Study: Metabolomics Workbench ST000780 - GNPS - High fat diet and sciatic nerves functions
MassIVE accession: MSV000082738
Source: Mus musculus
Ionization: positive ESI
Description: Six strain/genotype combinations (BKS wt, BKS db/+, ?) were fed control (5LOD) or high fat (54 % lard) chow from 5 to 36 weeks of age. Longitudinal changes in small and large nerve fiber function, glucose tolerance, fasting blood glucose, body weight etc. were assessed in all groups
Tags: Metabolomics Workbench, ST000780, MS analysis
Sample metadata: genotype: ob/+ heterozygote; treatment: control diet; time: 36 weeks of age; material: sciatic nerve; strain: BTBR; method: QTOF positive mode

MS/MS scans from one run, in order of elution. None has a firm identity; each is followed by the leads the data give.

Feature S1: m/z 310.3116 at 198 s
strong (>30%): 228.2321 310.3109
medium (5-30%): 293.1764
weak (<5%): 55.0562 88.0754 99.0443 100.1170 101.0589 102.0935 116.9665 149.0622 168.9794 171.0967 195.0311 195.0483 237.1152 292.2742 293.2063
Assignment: Tentatively N-cyclohexyltetradecanamide, CCCCCCCCCCCCCC(=O)NC1CCCCC1 or a related isomer (C20H39NO, [M+H]+). A better scan would help confirm this. (p = 0.64).
Assigned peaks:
- 228.2321: C14H30NO+ (C6H10 lost)
- 310.3109: C20H40NO+ precursor
Ranked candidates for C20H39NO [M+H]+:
- N-cyclohexyltetradecanamide, CCCCCCCCCCCCCC(=O)NC1CCCCC1, p=64%
- something else, p=36%

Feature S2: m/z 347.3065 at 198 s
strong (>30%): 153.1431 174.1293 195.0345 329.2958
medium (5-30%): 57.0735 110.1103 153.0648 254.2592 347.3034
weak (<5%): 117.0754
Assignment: Ion formula probably C20H44O2P+. A better scan would help confirm this.

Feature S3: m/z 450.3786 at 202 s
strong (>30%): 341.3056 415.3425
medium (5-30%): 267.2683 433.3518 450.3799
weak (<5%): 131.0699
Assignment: Tentatively 3-(2,3-Dihydroxypropoxy)-2-hydroxypropyl stearate, CCCCCCCCCCCCCCCCCC(=O)OCC(O)COCC(O)CO or a related isomer (C24H48O6, [M+NH4]+). (p = 0.65).
Assigned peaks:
- 341.3056: C21H41O3+
- 415.3425: C24H47O5+ (H2O + NH3 lost)
- 433.3518: C24H49O6+ (NH3 lost)
- 450.3799: C24H52NO6+ precursor
Ranked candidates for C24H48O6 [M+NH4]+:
- 3-(2,3-Dihydroxypropoxy)-2-hydroxypropyl stearate, CCCCCCCCCCCCCCCCCC(=O)OCC(O)COCC(O)CO, p=65%
- CC(C)CCCCCCCCCCCCCCC(=O)OCC(O)COCC(O)CO, p=9%
- CCCCCCCCCCCCCCCCCC(=O)OC(CO)COCC(O)CO, p=4%
- [2-(2,3-dihydroxypropoxy)-3-hydroxypropyl] octadecanoate, CCCCCCCCCCCCCCCCCC(=O)OCC(CO)OCC(O)CO, p=4%
- something else, p=18%
